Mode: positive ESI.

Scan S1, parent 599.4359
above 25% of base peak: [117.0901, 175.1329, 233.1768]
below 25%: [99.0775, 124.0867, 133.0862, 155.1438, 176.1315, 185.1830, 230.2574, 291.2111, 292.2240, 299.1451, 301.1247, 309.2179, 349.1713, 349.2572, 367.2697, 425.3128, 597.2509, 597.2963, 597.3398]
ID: Fragments: 175.1329 C9H19O3+, 117.0901 C6H13O2+. [M+H]+ of C30H62O11; best candidate, uncertain: PPG (10), CC(O)COC(C)COC(C)COC(C)COC(C)COC(C)COC(C)COC(C)COC(C)COC(C)CO. RT = 5.1 min.
Ranked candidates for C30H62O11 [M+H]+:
0.52 PPG (10), CC(O)COC(C)COC(C)COC(C)COC(C)COC(C)COC(C)COC(C)COC(C)COC(C)CO
0.19 CC(O)COC(C)COC(C)COC(C)COC(C)COCC(C)OCC(C)OCC(C)OCC(C)OCC(C)O
0.29 not listed

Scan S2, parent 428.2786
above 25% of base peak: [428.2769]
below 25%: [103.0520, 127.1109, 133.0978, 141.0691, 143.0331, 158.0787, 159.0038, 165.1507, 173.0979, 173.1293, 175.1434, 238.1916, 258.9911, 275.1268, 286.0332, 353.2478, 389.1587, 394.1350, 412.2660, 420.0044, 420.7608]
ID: Best ion formula, uncertain: C26H38NO4+. A better scan would help confirm this. RT = 5.1 min

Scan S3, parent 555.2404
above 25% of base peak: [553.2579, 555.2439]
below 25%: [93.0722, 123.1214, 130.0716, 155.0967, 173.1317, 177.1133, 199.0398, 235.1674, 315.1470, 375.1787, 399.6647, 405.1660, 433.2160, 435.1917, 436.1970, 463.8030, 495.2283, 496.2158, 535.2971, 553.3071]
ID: Best ion formula, uncertain: C25H40NaO12+. A better scan would help confirm this. RT = 5.2 min

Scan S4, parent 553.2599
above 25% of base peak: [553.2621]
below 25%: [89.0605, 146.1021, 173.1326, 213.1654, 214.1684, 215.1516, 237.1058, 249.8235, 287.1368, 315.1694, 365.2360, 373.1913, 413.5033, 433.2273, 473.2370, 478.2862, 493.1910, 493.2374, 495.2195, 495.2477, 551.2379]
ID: Composition C26H42NaO11+; not identified further. A better scan would help confirm this. RT = 5.2 min

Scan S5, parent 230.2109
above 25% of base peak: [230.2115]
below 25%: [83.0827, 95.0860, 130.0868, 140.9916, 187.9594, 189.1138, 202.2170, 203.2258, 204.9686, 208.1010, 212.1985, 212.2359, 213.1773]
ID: Fragments: 202.2170 C12H28NO+, 130.0868 C6H12NO2+. Best ion formula, uncertain: C13H28NO2+. RT = 5.2 min

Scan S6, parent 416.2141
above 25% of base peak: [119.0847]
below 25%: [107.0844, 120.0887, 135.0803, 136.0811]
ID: Fragments with one fitting formula: 119.0847 C9H11+, 107.0844 C8H11+. RT = 5.3 min

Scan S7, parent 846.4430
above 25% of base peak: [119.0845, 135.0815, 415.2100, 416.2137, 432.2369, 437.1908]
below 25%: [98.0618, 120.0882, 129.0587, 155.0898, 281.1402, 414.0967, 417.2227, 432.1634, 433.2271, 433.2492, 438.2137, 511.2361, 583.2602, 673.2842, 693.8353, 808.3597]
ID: Fragments with one fitting formula: 119.0845 C9H11+. RT = 5.3 min

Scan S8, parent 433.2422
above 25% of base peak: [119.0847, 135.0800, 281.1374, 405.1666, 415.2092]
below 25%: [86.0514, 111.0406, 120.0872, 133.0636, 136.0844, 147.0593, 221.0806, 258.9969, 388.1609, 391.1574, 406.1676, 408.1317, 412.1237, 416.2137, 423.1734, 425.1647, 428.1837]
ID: Candidate ion formulas, none certain: C20H34N4NaO5+ 0.12. Precursor loses NH3 to 416.2137. Fragments with one fitting formula: 119.0847 C9H11+. RT = 5.3 min

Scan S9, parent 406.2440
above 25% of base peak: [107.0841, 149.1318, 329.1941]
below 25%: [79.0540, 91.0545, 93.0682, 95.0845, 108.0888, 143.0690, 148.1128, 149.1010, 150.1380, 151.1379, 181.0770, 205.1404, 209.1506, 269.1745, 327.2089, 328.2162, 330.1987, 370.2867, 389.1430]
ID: Best ion formula, uncertain: C19H36NO8+. A better scan would help confirm this. RT = 5.3 min

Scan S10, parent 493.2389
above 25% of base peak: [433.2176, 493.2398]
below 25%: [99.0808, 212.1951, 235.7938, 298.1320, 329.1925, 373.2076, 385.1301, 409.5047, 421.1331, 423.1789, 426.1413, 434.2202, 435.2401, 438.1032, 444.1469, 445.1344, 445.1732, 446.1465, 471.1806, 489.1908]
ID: Best ion formula, uncertain: C24H38NaO9+. A better scan would help confirm this. RT = 5.3 min

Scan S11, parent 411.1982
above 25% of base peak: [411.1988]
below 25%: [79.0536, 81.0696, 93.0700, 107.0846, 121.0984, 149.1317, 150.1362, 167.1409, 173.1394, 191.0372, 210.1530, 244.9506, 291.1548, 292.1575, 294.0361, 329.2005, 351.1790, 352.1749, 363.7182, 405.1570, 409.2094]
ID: Fragment formulas: 149.1317 C11H17+, 107.0846 C8H11+. Likely formula C19H32O8 ([M+Na]+, ion C19H32NaO8+). RT = 5.3 min

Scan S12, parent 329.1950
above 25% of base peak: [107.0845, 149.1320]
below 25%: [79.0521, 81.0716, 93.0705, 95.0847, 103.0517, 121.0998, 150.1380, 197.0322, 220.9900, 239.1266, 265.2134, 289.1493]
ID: Likely formula C17H28O6 ([M+H]+, ion C17H29O6+). A better scan would help confirm this. RT = 5.3 min

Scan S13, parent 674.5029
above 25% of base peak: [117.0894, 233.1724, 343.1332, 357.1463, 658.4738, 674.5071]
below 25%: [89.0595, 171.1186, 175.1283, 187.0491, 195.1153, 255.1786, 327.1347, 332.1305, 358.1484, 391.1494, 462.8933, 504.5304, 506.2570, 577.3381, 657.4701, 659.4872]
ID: Best ion formula, uncertain: C33H72NO12+. A better scan would help confirm this. RT = 5.3 min

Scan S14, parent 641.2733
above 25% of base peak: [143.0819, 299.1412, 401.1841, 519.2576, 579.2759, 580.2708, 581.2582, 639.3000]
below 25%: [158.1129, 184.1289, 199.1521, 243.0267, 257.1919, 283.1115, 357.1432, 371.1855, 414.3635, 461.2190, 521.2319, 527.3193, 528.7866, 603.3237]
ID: Best ion formula, uncertain: C29H46NaO14+. A better scan would help confirm this. RT = 5.4 min

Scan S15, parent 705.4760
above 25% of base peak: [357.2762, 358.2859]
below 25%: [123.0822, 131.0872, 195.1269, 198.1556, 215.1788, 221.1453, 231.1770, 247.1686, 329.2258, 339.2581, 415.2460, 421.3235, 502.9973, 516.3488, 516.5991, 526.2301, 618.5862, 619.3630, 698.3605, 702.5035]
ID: Unassigned. RT = 5.4 min

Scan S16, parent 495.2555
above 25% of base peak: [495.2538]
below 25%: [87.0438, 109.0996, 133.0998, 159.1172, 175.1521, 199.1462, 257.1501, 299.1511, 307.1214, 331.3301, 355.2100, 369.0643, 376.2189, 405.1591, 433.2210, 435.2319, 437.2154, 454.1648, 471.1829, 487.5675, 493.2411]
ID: Best ion formula, uncertain: C24H40NaO9+. A better scan would help confirm this. RT = 5.4 min

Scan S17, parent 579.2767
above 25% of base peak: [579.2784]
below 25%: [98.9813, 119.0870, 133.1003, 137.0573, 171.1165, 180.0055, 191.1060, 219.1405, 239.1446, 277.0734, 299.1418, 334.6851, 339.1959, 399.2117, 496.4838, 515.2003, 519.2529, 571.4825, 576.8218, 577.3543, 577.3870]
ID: Best ion formula, uncertain: C28H44NaO11+. A better scan would help confirm this. RT = 5.5 min

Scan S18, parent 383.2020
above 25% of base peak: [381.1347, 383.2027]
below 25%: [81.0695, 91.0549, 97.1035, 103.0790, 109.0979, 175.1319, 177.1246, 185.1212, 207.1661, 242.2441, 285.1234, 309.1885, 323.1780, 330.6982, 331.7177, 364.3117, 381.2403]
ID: Best ion formula, uncertain: C18H32NaO7+. A better scan would help confirm this. RT = 5.5 min

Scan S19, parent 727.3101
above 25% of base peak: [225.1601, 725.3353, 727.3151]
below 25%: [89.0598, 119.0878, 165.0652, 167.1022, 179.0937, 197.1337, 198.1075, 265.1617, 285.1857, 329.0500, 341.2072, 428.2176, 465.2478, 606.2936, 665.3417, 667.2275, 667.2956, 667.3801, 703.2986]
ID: Best ion formula, uncertain: C33H52NaO16+. A better scan would help confirm this. RT = 5.5 min

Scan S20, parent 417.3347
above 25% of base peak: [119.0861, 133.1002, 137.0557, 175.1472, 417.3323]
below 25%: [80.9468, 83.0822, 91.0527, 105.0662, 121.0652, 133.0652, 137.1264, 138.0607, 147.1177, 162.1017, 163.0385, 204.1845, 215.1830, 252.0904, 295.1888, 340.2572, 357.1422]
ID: Best ion formula, uncertain: C27H45O3+. Likely class: Steroids and steroid derivatives. RT = 5.5 min.
Ranked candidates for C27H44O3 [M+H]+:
0.47 Calcitriol, C=C1C(=CC=C2CCCC3(C)C2CCC3C(C)CCCC(C)(C)O)CC(O)CC1O
0.53 not listed

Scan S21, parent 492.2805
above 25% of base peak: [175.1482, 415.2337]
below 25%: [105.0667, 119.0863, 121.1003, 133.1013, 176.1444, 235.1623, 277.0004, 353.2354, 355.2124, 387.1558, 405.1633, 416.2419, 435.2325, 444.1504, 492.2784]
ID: Peaks explained: 415.2337 C21H35O8+, 355.2124 C19H31O6+, 175.1482 C13H19+, 133.1013 C10H13+, 121.1003 C9H13+, 119.0863 C9H11+. Likely formula C23H38O10 ([M+NH4]+, ion C23H42NO10+). RT = 5.5 min.
Ranked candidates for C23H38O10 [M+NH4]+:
0.09 (4,6,7,9-tetraacetyloxy-5-propyldecan-2-yl) acetate, CCCC(C(CC(C)OC(C)=O)OC(C)=O)C(OC(C)=O)C(CC(C)OC(C)=O)OC(C)=O
0.05 CCCC(CC(CC(CC(CC(C)OC(C)=O)OC(C)=O)OC(C)=O)OC(C)=O)OC(C)=O (in silico)
0.86 not listed

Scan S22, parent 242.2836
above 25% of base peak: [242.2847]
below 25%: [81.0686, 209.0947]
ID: Composition C16H36N+; not identified further. A better scan would help confirm this. RT = 5.5 min

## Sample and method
Organism: Homo sapiens
MS platform: maXis impact HD
Study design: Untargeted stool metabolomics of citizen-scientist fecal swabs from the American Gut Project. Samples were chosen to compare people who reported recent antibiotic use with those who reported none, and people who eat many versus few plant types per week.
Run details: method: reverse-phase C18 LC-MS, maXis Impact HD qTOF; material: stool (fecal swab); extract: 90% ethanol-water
Dataset: American Gut Phase 1 - Metabolomics
